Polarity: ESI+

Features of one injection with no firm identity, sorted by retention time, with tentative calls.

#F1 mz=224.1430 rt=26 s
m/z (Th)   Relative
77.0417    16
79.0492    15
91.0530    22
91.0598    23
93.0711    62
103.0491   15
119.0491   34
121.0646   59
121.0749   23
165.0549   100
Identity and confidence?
Small ions: 93.0711 C7H9+.

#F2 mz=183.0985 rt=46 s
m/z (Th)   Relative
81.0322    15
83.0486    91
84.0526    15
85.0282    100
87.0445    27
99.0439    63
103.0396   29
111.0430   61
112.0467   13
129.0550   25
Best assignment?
Formula candidates: C5H15N2O5+ (score 0.14, explains 56%). Small ions: 87.0445 C4H7O2+.

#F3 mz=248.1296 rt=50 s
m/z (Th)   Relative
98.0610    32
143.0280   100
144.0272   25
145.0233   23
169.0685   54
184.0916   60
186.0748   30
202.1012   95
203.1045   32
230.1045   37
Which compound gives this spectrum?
Unknown.

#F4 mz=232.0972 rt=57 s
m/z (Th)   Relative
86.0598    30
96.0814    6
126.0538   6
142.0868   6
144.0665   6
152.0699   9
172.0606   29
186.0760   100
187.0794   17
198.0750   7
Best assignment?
Small ions: 96.0814 C6H10N+, 86.0598 C4H8NO+.

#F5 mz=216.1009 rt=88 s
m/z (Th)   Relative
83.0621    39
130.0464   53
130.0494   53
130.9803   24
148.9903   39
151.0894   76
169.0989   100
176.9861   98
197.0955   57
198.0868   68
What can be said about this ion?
Small ions: 83.0621 C4H7N2+.

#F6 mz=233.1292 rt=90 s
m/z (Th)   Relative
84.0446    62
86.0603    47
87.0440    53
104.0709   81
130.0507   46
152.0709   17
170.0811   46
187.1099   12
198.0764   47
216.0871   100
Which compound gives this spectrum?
Formula candidates: C13H17N2O2+ (score 0.31, explains 58%). Small ions: 104.0709 C4H10NO2+, 87.0440 C4H7O2+, 86.0603 C4H8NO+.

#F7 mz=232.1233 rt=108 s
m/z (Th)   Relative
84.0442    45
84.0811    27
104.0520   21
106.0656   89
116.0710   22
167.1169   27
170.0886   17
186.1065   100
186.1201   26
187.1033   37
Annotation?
Small ions: 84.0811 C5H10N+. Commonly read as 84.0811 (lysine or pipecolate immonium), though other structures fit.

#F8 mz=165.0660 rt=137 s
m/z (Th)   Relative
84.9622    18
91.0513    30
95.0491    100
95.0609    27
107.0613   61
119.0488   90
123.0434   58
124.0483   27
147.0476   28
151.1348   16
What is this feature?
Formula candidates: C8H9N2O2+ (score 0.32, explains 51%).

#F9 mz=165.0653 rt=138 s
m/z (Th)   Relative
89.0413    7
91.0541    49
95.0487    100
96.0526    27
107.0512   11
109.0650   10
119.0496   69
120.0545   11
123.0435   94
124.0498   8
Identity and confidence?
Formula candidates: C8H9N2O2+ (score 0.50, explains 61%). The first would be C8H8N2O2 as [M+H]+. If C8H9N2O2+: peaks explained: 123.0435 C7H7O2+, 109.0650 C7H9O+, 95.0487 C6H7O+, 91.0541 C7H7+.

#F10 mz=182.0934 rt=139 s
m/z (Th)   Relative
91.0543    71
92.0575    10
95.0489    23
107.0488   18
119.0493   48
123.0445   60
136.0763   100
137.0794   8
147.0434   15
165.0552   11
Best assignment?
Formula candidates: C8H12N3O2+ (score 0.32, explains 84%).

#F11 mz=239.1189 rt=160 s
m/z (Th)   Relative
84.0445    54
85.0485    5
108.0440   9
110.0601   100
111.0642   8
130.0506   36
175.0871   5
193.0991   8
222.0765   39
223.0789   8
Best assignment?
Formula candidates: C15H15N2O+ (score 0.81, explains 55%). The first would be C15H14N2O as [M+H]+. If C15H15N2O+: fragment formulas: 175.0871 C10H11N2O+, 110.0601 C6H8NO+, 108.0440 C6H6NO+, 84.0445 C4H6NO+.

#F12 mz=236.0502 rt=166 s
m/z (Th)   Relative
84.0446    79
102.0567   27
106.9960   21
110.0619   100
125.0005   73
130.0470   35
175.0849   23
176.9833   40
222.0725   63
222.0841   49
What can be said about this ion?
Small ions: 110.0619 C6H8NO+.

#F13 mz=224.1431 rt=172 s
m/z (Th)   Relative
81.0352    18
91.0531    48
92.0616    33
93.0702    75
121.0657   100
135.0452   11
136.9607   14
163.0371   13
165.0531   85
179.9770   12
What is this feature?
Small ions: 81.0352 C5H5O+.

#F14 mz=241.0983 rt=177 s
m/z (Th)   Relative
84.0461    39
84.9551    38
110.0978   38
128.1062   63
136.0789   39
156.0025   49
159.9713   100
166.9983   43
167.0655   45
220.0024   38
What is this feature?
Small ions: 110.0978 C7H12N+, 84.0461 C4H6NO+. Commonly read as 84.0461 (glutamate or glutamine fragment), though other structures fit.

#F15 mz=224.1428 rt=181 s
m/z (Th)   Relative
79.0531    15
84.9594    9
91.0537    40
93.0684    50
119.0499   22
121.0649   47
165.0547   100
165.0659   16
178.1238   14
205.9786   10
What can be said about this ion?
Formula candidates: C11H18N3O2+ (score 0.10, explains 68%). Precursor loses C3H9N to 165.0659.

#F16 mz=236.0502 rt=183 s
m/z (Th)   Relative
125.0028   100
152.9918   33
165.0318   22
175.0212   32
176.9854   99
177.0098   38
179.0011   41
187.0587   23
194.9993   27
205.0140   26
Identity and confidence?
No confident match or formula.

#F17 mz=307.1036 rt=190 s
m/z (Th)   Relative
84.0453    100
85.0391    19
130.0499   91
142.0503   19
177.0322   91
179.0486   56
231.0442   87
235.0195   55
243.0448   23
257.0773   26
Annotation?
Small ions: 85.0391 C3H5N2O+, 84.0453 C4H6NO+. Commonly read as 84.0453 (glutamate or glutamine fragment), though other structures fit.

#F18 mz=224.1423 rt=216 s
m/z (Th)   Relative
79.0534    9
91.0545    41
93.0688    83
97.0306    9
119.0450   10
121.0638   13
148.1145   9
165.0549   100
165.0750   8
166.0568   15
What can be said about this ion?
Formula candidates: C11H18N3O2+ (score 0.09, explains 53%).

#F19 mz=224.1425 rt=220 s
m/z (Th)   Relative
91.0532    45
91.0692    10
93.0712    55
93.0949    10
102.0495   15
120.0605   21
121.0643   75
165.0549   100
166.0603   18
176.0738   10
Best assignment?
Formula candidates: C11H18N3O2+ (score 0.09, explains 54%). Small ions: 93.0712 C7H9+.

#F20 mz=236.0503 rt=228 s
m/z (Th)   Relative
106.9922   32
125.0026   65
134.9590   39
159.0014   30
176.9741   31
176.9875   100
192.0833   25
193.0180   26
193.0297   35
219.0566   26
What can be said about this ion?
Precursor loses C3H9N to 176.9741.

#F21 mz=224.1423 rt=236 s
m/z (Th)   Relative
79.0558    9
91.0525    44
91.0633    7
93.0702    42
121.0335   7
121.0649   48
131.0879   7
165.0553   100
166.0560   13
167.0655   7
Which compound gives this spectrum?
Formula candidates: C11H18N3O2+ (score 0.09, explains 54%). Small ions: 79.0558 C6H7+.

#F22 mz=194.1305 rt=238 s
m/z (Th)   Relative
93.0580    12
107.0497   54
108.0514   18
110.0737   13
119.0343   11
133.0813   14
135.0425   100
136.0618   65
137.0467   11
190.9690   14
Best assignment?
Formula candidates: C10H16N3O+ (score 0.17, explains 50%).

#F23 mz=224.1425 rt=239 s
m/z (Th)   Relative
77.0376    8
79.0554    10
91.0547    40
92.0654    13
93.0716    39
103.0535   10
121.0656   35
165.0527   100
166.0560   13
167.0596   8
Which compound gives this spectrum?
Small ions: 93.0716 C7H9+, 79.0554 C6H7+.

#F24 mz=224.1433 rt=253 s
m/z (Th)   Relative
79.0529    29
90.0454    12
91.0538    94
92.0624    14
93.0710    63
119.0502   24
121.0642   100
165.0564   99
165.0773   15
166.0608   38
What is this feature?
Small ions: 93.0710 C7H9+.

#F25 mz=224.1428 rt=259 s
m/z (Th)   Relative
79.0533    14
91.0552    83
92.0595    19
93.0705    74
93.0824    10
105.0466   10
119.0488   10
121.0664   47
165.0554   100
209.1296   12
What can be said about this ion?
Formula candidates: C11H18N3O2+ (score 0.09, explains 85%). Small ions: 93.0705 C7H9+.

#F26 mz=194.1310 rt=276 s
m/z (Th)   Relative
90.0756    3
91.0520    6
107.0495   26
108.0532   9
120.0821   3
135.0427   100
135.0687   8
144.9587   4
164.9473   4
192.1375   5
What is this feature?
Tentative composition C10H16N3O+. This spectrum alone may not be enough to confirm it.

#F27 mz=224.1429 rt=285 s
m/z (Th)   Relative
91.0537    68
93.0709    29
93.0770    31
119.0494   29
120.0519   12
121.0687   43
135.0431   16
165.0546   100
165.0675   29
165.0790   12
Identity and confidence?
Precursor loses C3H9N to 165.0675. Small ions: 93.0709 C7H9+.

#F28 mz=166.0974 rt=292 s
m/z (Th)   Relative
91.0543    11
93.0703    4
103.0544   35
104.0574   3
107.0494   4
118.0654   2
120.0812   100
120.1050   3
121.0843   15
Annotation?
Likely formula C8H11N3O ([M+H]+, ion C8H12N3O+).

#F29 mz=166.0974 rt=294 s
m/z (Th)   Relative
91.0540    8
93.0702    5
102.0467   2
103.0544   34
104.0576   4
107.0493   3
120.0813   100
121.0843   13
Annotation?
Likely formula C8H11N3O ([M+H]+, ion C8H12N3O+).

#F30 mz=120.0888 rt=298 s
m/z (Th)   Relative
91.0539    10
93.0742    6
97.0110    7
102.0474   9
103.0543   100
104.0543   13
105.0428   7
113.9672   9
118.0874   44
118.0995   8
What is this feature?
Unassigned.

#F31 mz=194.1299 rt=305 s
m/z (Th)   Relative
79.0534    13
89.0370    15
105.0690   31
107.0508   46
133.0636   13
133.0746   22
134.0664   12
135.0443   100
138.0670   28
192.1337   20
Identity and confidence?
Ion formula C10H16N3O+; adduct and structure open. This scan alone may not settle the call. Estimated probability 0.95.
Chance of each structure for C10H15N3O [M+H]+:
- Guanoxyfen, N=C(N)NCCCOc1ccccc1 (0.39)
- N-[2-(1H-imidazol-5-yl)ethyl]-3-methylbut-2-enamide, CC(C)=CC(=O)NCCc1cnc[nH]1 (0.09)
- N-(4-aminobutyl)pyridine-2-carboxamide, NCCCCNC(=O)c1ccccn1 (0.03)
- not listed (0.49)
Assigned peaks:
- 79.0534 C6H7+ loss of C4H9N3O
- 89.0370 C7H5+ loss of C3H11N3O
- 105.0690 C8H9+ loss of C2H7N3O
- 107.0508 C7H7O+ loss of C3H9N3
- 133.0746 C8H9N2+ loss of C2H7NO
- 138.0670 C6H8N3O+ loss of C4H8

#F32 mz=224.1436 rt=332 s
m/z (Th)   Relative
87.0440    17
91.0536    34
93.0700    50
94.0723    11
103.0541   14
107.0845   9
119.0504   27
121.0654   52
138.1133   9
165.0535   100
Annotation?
No annotation.

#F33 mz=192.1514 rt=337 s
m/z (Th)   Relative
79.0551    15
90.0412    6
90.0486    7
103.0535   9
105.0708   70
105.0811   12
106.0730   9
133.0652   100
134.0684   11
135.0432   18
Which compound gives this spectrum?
Formula candidates: C11H18N3+ (score 0.19, explains 53%). Small ions: 79.0551 C6H7+.

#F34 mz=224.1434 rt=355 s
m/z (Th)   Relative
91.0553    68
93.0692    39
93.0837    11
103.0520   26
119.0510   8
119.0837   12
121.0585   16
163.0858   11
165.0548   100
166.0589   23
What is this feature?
Formula candidates: C11H18N3O2+ (score 0.19, explains 46%).
